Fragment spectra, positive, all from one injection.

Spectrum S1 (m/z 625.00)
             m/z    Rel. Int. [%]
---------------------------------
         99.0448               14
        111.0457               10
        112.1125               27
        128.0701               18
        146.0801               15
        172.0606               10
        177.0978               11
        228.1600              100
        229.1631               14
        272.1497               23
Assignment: Likely inorganic or metal-containing ion. A better scan would help confirm this. Confidence 0.78. Eluted at 2.7 min.

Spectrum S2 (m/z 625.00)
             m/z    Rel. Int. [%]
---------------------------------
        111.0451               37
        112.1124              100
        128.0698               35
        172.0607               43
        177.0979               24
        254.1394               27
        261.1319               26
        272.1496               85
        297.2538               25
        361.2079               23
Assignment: Likely inorganic or metal-containing ion. A better scan would help confirm this. Confidence 0.78. Eluted at 2.7 min.

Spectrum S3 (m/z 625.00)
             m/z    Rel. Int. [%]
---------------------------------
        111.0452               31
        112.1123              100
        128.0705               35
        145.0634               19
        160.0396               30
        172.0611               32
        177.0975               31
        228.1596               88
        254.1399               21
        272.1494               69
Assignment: Likely inorganic or metal-containing ion. A better scan would help confirm this. Confidence 0.78. Eluted at 2.7 min.

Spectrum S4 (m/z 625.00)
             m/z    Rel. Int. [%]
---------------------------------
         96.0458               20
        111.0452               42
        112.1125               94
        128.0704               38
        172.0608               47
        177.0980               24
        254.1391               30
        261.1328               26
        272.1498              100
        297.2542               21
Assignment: Likely inorganic or metal-containing ion. A better scan would help confirm this. Confidence 0.78. Eluted at 2.7 min.

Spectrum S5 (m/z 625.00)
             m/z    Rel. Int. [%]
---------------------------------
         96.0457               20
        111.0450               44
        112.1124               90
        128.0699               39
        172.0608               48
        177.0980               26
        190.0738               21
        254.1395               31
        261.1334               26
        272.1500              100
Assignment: Likely inorganic or metal-containing ion. A better scan would help confirm this. Confidence 0.78. Eluted at 2.7 min.

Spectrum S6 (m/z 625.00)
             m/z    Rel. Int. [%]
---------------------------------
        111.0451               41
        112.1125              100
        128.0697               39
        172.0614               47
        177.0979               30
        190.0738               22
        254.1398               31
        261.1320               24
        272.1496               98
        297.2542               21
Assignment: Likely inorganic or metal-containing ion. A better scan would help confirm this. Confidence 0.78. Eluted at 2.7 min.

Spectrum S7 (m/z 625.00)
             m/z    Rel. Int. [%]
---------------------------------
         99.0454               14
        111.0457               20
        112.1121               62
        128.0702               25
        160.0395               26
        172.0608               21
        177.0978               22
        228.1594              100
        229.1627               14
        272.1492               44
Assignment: Likely inorganic or metal-containing ion. A better scan would help confirm this. Confidence 0.78. Eluted at 2.7 min.

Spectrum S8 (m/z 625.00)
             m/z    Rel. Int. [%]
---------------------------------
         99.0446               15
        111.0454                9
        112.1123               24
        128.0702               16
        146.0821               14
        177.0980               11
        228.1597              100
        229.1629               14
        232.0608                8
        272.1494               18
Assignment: Likely inorganic or metal-containing ion. A better scan would help confirm this. Confidence 0.78. Eluted at 2.7 min.

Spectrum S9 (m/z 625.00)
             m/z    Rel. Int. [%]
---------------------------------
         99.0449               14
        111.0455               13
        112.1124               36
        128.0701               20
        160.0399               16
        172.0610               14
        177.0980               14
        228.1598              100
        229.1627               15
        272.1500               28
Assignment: Likely inorganic or metal-containing ion. A better scan would help confirm this. Confidence 0.78. Eluted at 2.7 min.

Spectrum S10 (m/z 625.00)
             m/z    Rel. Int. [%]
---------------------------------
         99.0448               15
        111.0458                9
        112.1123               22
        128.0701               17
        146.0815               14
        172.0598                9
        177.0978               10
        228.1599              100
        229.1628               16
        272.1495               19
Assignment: Likely inorganic or metal-containing ion. A better scan would help confirm this. Confidence 0.78. Eluted at 2.7 min.

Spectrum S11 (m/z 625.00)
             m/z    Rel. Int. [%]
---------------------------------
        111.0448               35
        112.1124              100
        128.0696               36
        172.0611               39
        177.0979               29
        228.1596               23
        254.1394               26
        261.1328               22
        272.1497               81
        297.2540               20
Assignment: Likely inorganic or metal-containing ion. A better scan would help confirm this. Confidence 0.78. Eluted at 2.7 min.

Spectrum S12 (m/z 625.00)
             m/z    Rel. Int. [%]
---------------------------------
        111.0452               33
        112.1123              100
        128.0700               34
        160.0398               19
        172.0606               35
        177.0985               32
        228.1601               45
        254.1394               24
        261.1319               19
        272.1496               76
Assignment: Likely inorganic or metal-containing ion. A better scan would help confirm this. Confidence 0.78. Eluted at 2.7 min.

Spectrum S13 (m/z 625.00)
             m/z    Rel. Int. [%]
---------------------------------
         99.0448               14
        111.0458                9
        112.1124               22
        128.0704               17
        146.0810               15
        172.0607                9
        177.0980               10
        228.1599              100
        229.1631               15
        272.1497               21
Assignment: Likely inorganic or metal-containing ion. A better scan would help confirm this. Confidence 0.78. Eluted at 2.7 min.

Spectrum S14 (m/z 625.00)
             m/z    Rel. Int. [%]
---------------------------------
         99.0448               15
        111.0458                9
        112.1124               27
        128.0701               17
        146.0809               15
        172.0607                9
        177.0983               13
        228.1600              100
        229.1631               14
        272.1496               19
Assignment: Likely inorganic or metal-containing ion. A better scan would help confirm this. Confidence 0.78. Eluted at 2.7 min.

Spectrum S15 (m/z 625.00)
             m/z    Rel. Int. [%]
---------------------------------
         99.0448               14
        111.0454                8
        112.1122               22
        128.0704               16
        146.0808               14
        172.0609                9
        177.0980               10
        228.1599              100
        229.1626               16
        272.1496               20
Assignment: Likely inorganic or metal-containing ion. A better scan would help confirm this. Confidence 0.78. Eluted at 2.7 min.

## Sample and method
Source given for the study: cover crops
Study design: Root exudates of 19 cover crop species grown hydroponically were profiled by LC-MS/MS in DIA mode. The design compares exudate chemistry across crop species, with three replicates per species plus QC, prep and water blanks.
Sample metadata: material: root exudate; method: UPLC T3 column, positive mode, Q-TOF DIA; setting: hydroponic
Project: CoverCrop RootExudates LCMS/MS DIA
Repository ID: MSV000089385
